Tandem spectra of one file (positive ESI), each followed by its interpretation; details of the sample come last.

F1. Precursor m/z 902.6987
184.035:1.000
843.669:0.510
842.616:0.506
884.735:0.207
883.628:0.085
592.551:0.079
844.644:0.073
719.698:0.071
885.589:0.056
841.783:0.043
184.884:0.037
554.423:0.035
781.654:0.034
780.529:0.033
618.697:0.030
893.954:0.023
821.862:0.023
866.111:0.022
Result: Best ion formula, uncertain: C54H97NO7P+. A better scan would help confirm this. Eluted at 1416 s.

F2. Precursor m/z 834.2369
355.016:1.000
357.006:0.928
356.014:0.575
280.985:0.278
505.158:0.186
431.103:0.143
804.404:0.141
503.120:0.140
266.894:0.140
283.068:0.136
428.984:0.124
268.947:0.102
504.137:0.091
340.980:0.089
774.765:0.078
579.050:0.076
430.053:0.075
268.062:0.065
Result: Likely siloxane background ion. A better scan would help confirm this. Eluted at 1411 s.

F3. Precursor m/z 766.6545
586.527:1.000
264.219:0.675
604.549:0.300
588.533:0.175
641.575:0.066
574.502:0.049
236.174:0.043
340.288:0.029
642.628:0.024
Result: Composition C46H88NO7+; not identified further. A better scan would help confirm this. Eluted at 1414 s.

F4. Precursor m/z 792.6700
264.269:1.000 C18H34N+
282.279:0.116 C18H36NO+
252.269:0.113 C17H34N+
614.623:0.050 C42H80NO+ (loss of C6H10O6)
612.608:0.029
630.619:0.029
Result: Probably HexCer 42:2;O2, C48H91NO8, as [M+H-H2O]+. Eluted at 1407 s.

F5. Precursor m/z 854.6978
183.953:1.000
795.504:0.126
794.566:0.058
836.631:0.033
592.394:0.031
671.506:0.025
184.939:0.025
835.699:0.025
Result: Best ion formula, uncertain: C50H97NO7P+. A better scan would help confirm this. Much of the strong signal is not assigned to this ion. Eluted at 1444 s.

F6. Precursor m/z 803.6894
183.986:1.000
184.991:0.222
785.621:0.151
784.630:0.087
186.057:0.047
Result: Best ion formula, uncertain: C46H94N2O6P+. What was isolated is the M+2 isotope of that ion. Eluted at 1432 s.

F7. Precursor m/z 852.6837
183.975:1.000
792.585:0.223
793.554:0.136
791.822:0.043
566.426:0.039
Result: Best ion formula, uncertain: C50H95NO7P+. A better scan would help confirm this. Eluted at 1434 s.

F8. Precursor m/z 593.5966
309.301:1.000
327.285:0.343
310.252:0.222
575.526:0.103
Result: Best ion formula, uncertain: C38H77N2O2+. A better scan would help confirm this. Eluted at 1435 s.

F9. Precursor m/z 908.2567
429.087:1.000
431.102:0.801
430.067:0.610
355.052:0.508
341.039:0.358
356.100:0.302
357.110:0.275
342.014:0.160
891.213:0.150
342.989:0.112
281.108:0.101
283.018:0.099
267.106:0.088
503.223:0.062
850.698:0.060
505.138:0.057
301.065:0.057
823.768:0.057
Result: Likely siloxane background ion. A better scan would help confirm this. Eluted at 1448 s.

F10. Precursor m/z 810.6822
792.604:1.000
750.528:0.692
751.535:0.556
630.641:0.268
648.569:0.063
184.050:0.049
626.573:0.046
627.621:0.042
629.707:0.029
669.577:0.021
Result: Composition C48H92NO8+; not identified further. A better scan would help confirm this. Much of the strong signal is not assigned to this ion. Eluted at 1409 s.

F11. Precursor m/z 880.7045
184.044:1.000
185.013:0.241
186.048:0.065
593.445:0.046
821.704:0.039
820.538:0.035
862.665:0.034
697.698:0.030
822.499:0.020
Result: Best ion formula, uncertain: C52H97NO7P+. What was isolated is the M+2 isotope of that ion. Eluted at 1433 s.

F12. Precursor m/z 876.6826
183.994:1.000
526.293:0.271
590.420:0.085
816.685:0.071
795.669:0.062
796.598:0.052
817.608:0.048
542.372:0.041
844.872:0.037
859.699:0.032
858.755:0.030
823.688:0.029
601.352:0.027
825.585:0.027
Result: Best ion formula, uncertain: C52H95NO7P+. A better scan would help confirm this. Eluted at 1423 s.

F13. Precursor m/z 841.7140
184.000:1.000 C3H7NO6P+
823.679:0.320 C49H94NO6P+•
781.584:0.195
782.599:0.099
780.494:0.031
811.596:0.030
812.470:0.021
822.990:0.021
Result: Probably SM 44:2;O2, C49H97N2O6P, as [M+H]+. A better scan would help confirm this. Eluted at 1449 s.

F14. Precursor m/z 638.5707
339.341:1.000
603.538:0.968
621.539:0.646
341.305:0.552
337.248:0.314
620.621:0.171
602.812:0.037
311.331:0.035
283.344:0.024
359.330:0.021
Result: Composition C39H76NO5+; not identified further. Eluted at 1407 s.

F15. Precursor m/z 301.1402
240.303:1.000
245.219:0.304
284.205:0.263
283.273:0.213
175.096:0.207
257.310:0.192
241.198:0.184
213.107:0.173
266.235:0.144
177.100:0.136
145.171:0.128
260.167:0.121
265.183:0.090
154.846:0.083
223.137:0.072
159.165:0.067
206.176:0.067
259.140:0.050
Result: Composition C16H22NaO4+; not identified further. Another ion of the same compound would help confirm this. Eluted at 1446 s.

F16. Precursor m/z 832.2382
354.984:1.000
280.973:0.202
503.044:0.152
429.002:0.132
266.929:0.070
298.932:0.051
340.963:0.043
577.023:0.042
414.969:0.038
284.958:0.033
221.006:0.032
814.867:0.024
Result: Likely siloxane background ion. A better scan would help confirm this. Eluted at 1411 s.

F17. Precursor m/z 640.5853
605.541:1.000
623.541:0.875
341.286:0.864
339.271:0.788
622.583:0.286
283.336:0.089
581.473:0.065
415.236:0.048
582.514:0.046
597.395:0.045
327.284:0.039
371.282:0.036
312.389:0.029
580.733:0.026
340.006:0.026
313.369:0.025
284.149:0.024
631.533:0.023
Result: Composition C39H78NO5+; not identified further. A better scan would help confirm this. Eluted at 1456 s.

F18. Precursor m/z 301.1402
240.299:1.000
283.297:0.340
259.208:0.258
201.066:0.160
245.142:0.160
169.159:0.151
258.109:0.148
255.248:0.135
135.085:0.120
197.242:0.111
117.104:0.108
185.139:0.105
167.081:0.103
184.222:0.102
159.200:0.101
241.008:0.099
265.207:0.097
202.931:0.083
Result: Composition C16H22NaO4+; not identified further. Another ion of the same compound would help confirm this. Eluted at 1419 s.

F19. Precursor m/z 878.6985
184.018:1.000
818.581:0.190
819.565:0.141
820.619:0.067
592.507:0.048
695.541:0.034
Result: Best ion formula, uncertain: C52H97NO7P+. A better scan would help confirm this. Much of the strong signal is not assigned to this ion. Eluted at 1439 s.

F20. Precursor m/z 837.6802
654.616:1.000
778.608:0.472 C44H86NNaO6P+ (loss of C3H9N)
146.982:0.107 C2H5NaO4P+
837.682:0.043 C47H95N2NaO6P+ precursor
632.635:0.026
655.626:0.025
614.623:0.024
Result: Probably SM 42:1;O2, C47H95N2O6P, as [M+Na]+. Eluted at 1450 s.

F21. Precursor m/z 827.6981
184.043:1.000
809.671:0.247
767.620:0.145 C45H86NO6P+•
768.650:0.121
798.309:0.076
797.462:0.040
766.699:0.023
Result: A weak lead: SM 43:2;O2, C48H95N2O6P, [M+H]+. A better scan would help confirm this. Eluted at 1425 s.

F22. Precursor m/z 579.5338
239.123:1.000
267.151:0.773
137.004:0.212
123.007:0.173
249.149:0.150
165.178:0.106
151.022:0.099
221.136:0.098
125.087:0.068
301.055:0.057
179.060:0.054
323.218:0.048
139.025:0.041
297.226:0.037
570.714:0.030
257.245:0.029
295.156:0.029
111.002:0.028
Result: Composition C37H71O4+; not identified further. A better scan would help confirm this. Much of the strong signal is not assigned to this ion. Eluted at 1446 s.

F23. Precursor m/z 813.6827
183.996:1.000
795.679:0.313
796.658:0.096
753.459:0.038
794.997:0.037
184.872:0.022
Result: Best ion formula, uncertain: C47H94N2O6P+. A better scan would help confirm this. Eluted at 1435 s.

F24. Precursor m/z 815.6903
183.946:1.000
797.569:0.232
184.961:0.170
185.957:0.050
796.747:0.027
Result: Best ion formula, uncertain: C47H94N2O6P+. What was isolated is the M+2 isotope of that ion. Eluted at 1409 s.

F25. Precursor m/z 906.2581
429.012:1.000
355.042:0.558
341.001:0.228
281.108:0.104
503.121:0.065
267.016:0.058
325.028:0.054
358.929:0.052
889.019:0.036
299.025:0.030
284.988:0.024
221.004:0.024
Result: Likely siloxane background ion. A better scan would help confirm this. Eluted at 1448 s.

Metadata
Organism or sample type: Homo sapiens
Mass spectrometer: LTQ Velos ETD
Clinical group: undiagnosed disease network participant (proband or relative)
Material: blood plasma
Method: LC-MS/MS lipidomics positive mode
Title: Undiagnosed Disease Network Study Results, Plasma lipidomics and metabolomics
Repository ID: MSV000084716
